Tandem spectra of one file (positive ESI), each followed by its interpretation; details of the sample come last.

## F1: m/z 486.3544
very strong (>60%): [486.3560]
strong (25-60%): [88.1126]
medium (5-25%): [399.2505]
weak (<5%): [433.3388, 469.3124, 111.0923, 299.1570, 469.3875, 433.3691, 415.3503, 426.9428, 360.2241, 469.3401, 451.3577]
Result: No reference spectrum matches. Candidate ion formulas, none certain: C25H48N3O6+, score 0.08. By mass alone: 111.0923 C6H11N2+, 88.1126 C5H14N+. RT = 1.2 min

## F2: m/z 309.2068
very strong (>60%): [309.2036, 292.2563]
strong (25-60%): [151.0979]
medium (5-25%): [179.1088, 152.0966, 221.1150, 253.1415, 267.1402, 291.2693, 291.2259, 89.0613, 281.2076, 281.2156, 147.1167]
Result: Best ion formula, uncertain: C18H29O4+. A better scan would help confirm this. RT = 1.3 min

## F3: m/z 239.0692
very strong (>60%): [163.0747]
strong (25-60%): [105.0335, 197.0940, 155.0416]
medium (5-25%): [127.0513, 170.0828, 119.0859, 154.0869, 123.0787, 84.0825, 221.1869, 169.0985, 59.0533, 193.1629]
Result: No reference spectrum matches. No confident formula. By mass alone: 119.0859 C9H11+. RT = 1.1 min

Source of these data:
Sample origin: Mus musculus
Method: QTOF positive mode
Genotype: RAGE knockout
Treatment: adipocyte conditioned medium, palmitate + oleate
Material: macrophages
Project: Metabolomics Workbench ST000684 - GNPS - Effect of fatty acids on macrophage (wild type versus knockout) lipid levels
